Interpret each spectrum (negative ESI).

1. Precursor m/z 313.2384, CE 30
{[75.0085 196] <C2H3O3->; [120.0902 110]; [129.0918 264] <C7H13O2->; [183.1381 338] <C11H19O2->; [185.2219 95]; [201.1129 413] <C10H17O4->; [205.9270 97]; [255.2324 174] <C16H31O2->; [295.2273 223] <C18H31O3->; [313.2384 1000] <C18H33O4- (precursor)>}
Result: Likely the lipid FA 18:1;O2 (C18H34O4, [M-H]-). Retention time: 213 s.

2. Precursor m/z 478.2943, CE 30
{[196.0379 42] <C5H11NO5P->; [281.2486 1000] <C18H33O2->}
Result: Tentatively the lipid LPE 18:1 (C23H46NO7P, [M-H]-). Retention time: 217 s.

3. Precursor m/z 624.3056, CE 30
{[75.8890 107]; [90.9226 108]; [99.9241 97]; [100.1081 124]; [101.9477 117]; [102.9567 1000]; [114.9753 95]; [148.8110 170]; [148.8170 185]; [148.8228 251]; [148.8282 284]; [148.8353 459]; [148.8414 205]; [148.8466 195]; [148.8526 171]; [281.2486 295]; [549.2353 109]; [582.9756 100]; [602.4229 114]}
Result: Tentative composition C27H53ClNNaO9P-. Another ion of the same compound would help confirm this. Some main peaks are unassigned, so the spectrum may be mixed. Retention time: 212 s.

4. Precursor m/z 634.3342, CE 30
{[112.9854 1000] <C2H2NaO4->; [281.2478 50] <C18H33O2->}
Result: Tentative composition C28H54NNaO11P-. Another ion of the same compound would help confirm this. Retention time: 218 s.

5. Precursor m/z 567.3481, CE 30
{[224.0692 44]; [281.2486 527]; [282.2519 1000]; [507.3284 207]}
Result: Tentative composition C27H53NO9P-. The selected precursor is its M+1 isotope peak. Retention time: 216 s.

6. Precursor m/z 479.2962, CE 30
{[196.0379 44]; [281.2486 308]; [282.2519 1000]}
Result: Ion formula C23H45NO7P-; adduct and structure open. The selected precursor is its M+1 isotope peak. Retention time: 218 s.

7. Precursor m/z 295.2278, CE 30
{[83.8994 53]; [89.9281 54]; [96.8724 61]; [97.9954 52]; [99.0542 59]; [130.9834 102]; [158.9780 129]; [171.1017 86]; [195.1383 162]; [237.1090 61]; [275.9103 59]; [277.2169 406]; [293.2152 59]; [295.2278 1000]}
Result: Ion formula C18H31O3-; adduct and structure open. Retention time: 216 s.

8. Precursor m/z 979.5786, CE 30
{[129.8528 70]; [132.9359 76]; [133.0471 69]; [186.2264 82]; [244.8469 88]; [281.2483 1000] <C18H33O2->; [309.1994 76]; [410.3108 83]; [478.2955 191]; [684.1036 81]; [834.9882 80]; [835.7495 76]; [862.0060 76]; [920.4565 79]}
Result: Tentative composition C46H90N2NaO14P2-. Another ion of the same compound would help confirm this. Retention time: 215 s.

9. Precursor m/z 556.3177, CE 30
{[281.2484 1000] <C18H33O2->; [506.3249 66]}
Result: Tentatively the lipid LPC 18:1 (C26H52NO7P, [M+Cl]-). A better scan would help confirm this. Retention time: 211 s.

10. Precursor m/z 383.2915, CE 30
{[109.0402 70] <C5H5N2O->; [127.0511 1000] <C5H7N2O2->; [128.0350 140] <C5H6NO3->; [145.0616 978] <C5H9N2O3->; [254.2489 257] <C16H32NO->; [321.2909 939] <C20H37N2O->; [339.3018 79] <C20H39N2O2->; [365.2800 105] <C21H37N2O3->; [383.2913 721] <C21H39N2O4- (precursor)>}
Result: [M-H]- of C21H40N2O4; probably Gln-C16:0, CCCCCCCCCCCCCCCC(=O)NC(CCC(N)=O)C(=O)O or a near isomer. Retention time: 212 s.
Possible structures for C21H40N2O4 [M-H]- (probability): Gln-C16:0, CCCCCCCCCCCCCCCC(=O)NC(CCC(N)=O)C(=O)O, p=0.86; not listed, p=0.14

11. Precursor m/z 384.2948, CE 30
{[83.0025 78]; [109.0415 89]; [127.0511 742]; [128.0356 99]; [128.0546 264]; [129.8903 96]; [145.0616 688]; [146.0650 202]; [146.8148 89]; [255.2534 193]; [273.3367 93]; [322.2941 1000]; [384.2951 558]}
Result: Ion formula C21H39N2O4-; adduct and structure open. The selected precursor is its M+1 isotope peak. Retention time: 213 s.

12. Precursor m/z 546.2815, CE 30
{[281.2485 1000] <C18H33O2->; [410.3108 57]; [478.2938 62] <C23H45NO7P->}
Result: Likely the lipid LPE 18:1 (C23H46NO7P, [M-H+HCOONa]-). Another ion of the same compound would help confirm this. Retention time: 212 s.

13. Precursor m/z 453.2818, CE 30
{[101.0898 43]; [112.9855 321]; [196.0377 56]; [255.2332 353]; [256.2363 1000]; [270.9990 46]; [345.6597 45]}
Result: Ion formula C21H43NO7P-; adduct and structure open. The selected precursor is its M+1 isotope peak. Retention time: 213 s.

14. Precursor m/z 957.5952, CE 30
{[101.0020 43]; [148.8121 74]; [148.8208 137]; [148.8294 209]; [148.8390 133]; [148.8477 135]; [148.8570 49]; [148.8739 50]; [148.9311 48]; [199.9926 43]; [267.1434 43]; [281.2487 1000] <C18H33O2->; [299.3305 46] <C20H43O->; [305.8059 56]; [372.3931 51]; [478.2949 208]; [650.5952 47]; [701.5709 58]; [946.1664 46]}
Result: Tentative composition C46H91N2O14P2-. A better scan would help confirm this. Retention time: 214 s.

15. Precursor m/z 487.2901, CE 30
{[75.8749 47]; [86.9588 48]; [113.0615 47] <C6H9O2->; [140.8201 44]; [279.2328 198] <C18H31O2->; [293.2483 151] <C19H33O2->; [303.2339 56] <C20H31O2->; [306.3116 45]; [449.7606 42]; [487.2889 1000] <C25H43O9- (precursor)>}
Result: Tentative composition C25H43O9-. A better scan would help confirm this. Retention time: 211 s.

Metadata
Source: Helicoverpa armigera
Mass spectrometer: Thermo Fusion Tribrid Orbitrap
Sample metadata: method: negative mode; treatment: artificial diet (control); medium: artificial diet; material: whole larvae; time: early response (0.5-6 h); sample source: Early
Data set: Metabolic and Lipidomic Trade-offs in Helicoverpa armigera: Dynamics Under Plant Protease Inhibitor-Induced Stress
